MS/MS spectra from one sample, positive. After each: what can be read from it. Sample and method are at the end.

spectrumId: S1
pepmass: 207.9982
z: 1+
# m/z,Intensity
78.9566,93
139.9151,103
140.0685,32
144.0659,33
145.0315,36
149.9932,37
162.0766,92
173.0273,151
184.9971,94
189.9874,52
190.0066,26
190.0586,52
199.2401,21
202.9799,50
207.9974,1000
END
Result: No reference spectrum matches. No confident formula. Eluted at 31 s.

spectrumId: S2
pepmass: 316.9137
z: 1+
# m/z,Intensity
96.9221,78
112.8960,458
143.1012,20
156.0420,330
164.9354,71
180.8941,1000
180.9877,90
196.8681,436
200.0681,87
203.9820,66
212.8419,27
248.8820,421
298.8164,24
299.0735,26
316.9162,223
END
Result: Reads as inorganic or metal-containing ion. Confidence 0.80. Eluted at 31 s.

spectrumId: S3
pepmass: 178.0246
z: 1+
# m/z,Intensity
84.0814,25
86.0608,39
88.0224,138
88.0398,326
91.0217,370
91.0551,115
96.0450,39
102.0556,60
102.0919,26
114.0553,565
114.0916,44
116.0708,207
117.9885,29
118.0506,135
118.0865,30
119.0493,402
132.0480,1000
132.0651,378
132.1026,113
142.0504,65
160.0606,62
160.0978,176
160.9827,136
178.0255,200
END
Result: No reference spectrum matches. No confident formula. Eluted at 32 s.

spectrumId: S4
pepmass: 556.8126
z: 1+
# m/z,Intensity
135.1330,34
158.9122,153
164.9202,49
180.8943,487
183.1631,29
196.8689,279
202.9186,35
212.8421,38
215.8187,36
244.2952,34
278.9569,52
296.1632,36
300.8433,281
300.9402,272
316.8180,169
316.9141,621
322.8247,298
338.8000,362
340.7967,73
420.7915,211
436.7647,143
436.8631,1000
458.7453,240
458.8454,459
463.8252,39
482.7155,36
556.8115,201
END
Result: Reads as inorganic or metal-containing ion. Confidence 0.65. Eluted at 28 s.

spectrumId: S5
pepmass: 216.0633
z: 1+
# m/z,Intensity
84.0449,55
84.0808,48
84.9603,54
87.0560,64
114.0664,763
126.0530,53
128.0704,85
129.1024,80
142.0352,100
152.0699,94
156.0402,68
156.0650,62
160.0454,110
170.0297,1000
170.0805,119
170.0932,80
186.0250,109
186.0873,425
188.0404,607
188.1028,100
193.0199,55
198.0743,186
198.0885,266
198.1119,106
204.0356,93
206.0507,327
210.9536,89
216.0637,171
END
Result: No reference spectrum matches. No confident formula. By mass alone: 87.0560 C3H7N2O+, 84.0449 C4H6NO+. Eluted at 34 s.

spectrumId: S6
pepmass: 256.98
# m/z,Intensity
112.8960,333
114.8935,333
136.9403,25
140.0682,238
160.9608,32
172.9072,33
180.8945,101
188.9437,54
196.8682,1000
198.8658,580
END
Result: Reads as inorganic or metal-containing ion. Confidence 0.80. Eluted at 29 s.

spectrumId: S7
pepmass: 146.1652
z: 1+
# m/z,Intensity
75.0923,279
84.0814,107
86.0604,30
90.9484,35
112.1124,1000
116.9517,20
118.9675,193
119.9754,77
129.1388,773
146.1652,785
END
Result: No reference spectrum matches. No confident formula. By mass alone: 129.1388 C7H17N2+, 75.0923 C3H11N2+. Eluted at 18 s.

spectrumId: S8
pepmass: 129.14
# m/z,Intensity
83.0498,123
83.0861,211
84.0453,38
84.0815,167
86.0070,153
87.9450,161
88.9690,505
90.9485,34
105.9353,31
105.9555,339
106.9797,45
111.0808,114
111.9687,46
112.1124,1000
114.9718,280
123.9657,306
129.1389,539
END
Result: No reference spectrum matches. No confident formula. By mass alone: 112.1124 C7H14N+, 84.0815 C5H10N+, 83.0861 C6H11+. Often a marker: 84.0815 (lysine or pipecolate immonium); isomers are possible. Eluted at 19 s.

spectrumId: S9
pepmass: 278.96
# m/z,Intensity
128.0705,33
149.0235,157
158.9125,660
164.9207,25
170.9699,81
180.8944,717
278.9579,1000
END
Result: Reads as inorganic or metal-containing ion. Confidence 0.80. Eluted at 28 s.

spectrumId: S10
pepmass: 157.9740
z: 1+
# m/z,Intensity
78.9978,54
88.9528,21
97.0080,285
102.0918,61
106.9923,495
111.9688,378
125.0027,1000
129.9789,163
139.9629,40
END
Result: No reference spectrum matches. No confident formula. Eluted at 25 s.

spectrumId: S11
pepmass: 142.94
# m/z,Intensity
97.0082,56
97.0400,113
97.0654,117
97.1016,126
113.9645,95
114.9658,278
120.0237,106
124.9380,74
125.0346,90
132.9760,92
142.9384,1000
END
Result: Reads as inorganic or metal-containing ion. A better scan would help confirm this. Confidence 0.78. Eluted at 28 s.

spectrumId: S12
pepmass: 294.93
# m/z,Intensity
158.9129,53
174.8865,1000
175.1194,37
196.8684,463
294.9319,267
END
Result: Reads as inorganic or metal-containing ion. Confidence 0.80. Eluted at 28 s.

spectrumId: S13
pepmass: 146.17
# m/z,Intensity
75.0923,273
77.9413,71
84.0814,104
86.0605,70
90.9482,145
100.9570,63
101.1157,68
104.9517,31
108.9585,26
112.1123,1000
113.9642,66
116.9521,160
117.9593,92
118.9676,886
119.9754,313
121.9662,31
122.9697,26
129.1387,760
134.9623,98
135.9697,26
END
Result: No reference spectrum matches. No confident formula. Eluted at 12 s.

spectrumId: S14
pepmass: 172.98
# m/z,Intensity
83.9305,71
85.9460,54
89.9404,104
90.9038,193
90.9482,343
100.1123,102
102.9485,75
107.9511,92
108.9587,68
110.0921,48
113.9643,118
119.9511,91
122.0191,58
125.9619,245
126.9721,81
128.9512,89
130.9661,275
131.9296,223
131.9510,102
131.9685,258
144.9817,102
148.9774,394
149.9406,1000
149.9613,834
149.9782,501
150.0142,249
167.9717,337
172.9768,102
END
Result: Reads as inorganic or metal-containing ion. Confidence 0.80. Eluted at 15 s.

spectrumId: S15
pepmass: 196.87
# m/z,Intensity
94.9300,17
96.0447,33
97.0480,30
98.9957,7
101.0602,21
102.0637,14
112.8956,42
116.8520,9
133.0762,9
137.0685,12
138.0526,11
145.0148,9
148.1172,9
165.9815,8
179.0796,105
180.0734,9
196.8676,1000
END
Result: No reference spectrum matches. No confident formula. Eluted at 31 s.

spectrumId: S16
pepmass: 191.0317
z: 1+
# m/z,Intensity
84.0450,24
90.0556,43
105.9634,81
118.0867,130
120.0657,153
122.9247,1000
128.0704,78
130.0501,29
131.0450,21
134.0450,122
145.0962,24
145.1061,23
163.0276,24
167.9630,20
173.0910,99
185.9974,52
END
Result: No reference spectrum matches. No confident formula. Eluted at 33 s.

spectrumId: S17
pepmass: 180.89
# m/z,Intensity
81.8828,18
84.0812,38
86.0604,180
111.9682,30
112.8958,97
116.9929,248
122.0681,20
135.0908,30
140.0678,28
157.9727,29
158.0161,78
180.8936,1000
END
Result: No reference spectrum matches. No confident formula. Eluted at 32 s.

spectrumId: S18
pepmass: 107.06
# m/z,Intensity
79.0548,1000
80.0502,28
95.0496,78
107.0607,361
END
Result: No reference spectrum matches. No confident formula. By mass alone: 79.0548 C6H7+. Eluted at 3 s.

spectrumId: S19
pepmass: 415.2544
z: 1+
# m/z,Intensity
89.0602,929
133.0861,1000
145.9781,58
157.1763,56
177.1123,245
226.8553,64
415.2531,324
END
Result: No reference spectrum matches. No confident formula. By mass alone: 89.0602 C4H9O2+. Often a marker: 89.0602 (polyethylene glycol unit); isomers are possible. Eluted at 3 s.

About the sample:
Organism or sample type: Homo sapiens
MS platform: Q Exactive
Material: feces
Method: Q Exactive
Title: AMG SeedGrant
